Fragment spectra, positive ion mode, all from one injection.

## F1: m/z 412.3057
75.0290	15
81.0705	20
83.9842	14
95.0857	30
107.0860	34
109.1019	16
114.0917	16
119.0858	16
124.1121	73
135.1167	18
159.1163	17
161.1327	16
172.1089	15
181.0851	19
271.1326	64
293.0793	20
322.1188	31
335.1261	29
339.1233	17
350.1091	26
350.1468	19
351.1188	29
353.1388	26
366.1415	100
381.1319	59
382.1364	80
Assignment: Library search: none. No confident formula. Small ions: 161.1327 C12H17+, 124.1121 C8H14N+, 119.0858 C9H11+, 114.0917 C6H12NO+, 109.1019 C8H13+, 107.0860 C8H11+, 95.0857 C7H11+, 81.0705 C6H9+. It comes off at 3.7 min.

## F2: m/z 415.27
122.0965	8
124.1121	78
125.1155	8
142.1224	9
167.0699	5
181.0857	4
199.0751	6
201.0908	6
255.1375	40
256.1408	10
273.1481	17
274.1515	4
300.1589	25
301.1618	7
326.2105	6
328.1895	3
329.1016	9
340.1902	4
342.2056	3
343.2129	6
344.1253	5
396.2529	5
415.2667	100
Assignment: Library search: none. No confident formula. Small ions: 142.1224 C8H16NO+, 124.1121 C8H14N+, 122.0965 C8H12N+. It comes off at 3.8 min.

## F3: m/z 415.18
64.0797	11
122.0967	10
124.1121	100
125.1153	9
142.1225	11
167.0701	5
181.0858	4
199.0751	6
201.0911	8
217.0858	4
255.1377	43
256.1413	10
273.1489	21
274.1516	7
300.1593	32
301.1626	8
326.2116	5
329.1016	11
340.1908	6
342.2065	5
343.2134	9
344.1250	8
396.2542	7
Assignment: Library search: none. No confident formula. Small ions: 142.1225 C8H16NO+, 124.1121 C8H14N+, 122.0967 C8H12N+. It comes off at 3.8 min.

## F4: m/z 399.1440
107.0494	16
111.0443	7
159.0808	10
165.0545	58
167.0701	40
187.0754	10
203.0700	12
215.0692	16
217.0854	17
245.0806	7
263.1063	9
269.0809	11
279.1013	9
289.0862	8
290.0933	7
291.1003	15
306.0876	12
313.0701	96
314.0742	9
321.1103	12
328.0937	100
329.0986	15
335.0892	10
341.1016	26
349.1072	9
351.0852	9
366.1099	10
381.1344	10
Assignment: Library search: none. No confident formula. Small ions: 111.0443 C6H7O2+, 107.0494 C7H7O+. It comes off at 3.9 min.

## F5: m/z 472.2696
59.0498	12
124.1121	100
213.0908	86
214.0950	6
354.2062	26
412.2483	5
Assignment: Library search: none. No confident formula. Small ions: 124.1121 C8H14N+, 59.0498 C3H7O+. It comes off at 3.9 min.

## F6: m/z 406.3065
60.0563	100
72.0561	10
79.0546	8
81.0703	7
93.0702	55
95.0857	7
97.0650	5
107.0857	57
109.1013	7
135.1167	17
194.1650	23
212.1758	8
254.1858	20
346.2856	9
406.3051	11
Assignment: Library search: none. No confident formula. Small ions: 109.1013 C8H13+, 107.0857 C8H11+, 97.0650 C6H9O+, 95.0857 C7H11+, 93.0702 C7H9+, 81.0703 C6H9+, 79.0546 C6H7+. It comes off at 3.9 min.

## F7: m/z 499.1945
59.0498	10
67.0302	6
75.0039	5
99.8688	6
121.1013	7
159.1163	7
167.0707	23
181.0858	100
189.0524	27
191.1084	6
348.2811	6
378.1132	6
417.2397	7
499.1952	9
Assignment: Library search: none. No confident formula. Small ions: 167.0707 C9H11O3+, 59.0498 C3H7O+. It comes off at 3.9 min.

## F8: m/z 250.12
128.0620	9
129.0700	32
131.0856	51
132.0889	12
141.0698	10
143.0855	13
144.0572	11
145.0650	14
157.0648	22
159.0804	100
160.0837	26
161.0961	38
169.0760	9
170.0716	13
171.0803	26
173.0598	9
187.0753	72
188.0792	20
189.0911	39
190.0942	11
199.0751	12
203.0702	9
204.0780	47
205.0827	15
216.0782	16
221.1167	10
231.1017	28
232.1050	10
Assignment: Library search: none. No confident formula. Small ions: 143.0855 C11H11+, 141.0698 C11H9+, 131.0856 C10H11+, 129.0700 C10H9+. It comes off at 3.9 min.

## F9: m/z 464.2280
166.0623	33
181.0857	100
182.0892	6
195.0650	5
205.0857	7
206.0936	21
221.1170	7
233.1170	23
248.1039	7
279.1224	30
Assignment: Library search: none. No confident formula. It comes off at 4.0 min.

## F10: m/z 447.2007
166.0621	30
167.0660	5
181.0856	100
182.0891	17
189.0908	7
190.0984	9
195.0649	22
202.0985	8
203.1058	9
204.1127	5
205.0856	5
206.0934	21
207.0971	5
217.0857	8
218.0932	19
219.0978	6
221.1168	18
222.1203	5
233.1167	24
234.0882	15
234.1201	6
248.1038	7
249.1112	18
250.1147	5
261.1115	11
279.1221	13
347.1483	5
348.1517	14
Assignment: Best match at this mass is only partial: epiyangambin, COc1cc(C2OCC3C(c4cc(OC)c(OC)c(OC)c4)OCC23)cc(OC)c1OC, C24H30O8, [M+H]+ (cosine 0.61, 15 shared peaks). No confident formula. It comes off at 4.0 min.

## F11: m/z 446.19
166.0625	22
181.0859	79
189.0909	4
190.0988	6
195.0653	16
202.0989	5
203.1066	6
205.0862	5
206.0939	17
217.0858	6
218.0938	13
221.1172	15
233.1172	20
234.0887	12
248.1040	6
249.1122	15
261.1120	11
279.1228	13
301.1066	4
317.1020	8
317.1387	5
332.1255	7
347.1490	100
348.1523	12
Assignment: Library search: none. No confident formula. It comes off at 4.0 min.

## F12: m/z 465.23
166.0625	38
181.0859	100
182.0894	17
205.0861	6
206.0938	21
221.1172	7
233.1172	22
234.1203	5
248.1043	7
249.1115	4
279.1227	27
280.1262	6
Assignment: Ion C24H34NO8+, likely [M+NH4]+ of C24H30O8; structure open. The selected precursor is its M+1 isotope peak. It comes off at 4.0 min.

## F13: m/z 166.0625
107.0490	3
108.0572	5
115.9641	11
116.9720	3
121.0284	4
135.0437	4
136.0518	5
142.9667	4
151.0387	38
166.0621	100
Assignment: Likely calcium adduct ion: CaC3H14N2O3+. It comes off at 4.0 min.

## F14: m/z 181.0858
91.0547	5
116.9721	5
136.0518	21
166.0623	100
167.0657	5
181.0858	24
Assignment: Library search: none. No confident formula. Small ions: 91.0547 C7H7+. It comes off at 4.1 min.

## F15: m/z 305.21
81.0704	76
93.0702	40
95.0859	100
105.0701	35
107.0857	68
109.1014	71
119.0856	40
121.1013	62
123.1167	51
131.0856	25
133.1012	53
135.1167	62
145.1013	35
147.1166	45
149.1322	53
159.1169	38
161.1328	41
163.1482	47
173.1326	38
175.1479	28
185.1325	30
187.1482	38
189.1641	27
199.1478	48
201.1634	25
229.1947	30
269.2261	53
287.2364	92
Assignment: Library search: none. No confident formula. Small ions: 173.1326 C13H17+, 163.1482 C12H19+, 161.1328 C12H17+, 159.1169 C12H15+, 149.1322 C11H17+, 145.1013 C11H13+, 131.0856 C10H11+, 119.0856 C9H11+, 109.1014 C8H13+, 107.0857 C8H11+, 105.0701 C8H9+, 95.0859 C7H11+, 93.0702 C7H9+, 81.0704 C6H9+. It comes off at 4.1 min.

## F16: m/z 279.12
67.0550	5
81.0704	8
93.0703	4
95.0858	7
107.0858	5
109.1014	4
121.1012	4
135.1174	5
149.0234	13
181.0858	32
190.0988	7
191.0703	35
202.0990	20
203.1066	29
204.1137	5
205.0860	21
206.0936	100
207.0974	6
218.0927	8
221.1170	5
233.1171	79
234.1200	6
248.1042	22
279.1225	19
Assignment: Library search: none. No confident formula. Small ions: 95.0858 C7H11+, 81.0704 C6H9+. It comes off at 4.1 min.

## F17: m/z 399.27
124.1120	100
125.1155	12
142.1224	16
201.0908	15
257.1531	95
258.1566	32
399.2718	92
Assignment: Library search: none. No confident formula. Small ions: 142.1224 C8H16NO+, 124.1120 C8H14N+. It comes off at 4.2 min.

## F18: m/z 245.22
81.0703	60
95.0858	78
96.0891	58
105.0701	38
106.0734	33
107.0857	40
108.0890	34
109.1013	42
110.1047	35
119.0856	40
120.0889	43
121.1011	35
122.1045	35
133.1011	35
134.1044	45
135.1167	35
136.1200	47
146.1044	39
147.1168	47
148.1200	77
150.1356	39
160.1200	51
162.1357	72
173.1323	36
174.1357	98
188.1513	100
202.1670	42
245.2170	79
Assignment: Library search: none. No confident formula. It comes off at 4.2 min.

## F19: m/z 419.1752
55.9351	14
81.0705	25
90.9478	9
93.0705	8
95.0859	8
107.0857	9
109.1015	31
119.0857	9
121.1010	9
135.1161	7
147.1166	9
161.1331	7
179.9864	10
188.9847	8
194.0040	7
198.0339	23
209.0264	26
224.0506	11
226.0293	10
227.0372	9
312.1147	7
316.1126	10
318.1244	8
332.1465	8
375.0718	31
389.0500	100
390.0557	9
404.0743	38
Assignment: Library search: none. No confident formula. Small ions: 161.1331 C12H17+, 119.0857 C9H11+, 109.1015 C8H13+, 107.0857 C8H11+, 95.0859 C7H11+, 93.0705 C7H9+, 81.0705 C6H9+. It comes off at 4.2 min.

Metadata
Source: Euphorbiaceae
Mass spectrometer: Q-Exactive Plus
Study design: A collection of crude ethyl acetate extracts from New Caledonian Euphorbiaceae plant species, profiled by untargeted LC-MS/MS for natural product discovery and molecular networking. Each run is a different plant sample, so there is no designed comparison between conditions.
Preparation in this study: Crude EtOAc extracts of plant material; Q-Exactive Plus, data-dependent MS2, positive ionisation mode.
Material: plant crude extract
Method: Q-Exactive Plus, ddMS2, positive mode
Extract: ethyl acetate
Setting: New Caledonia
Study: New Caledonian Euphorbiaceae part1
Tags: euphorbiaceae, new-caledonia
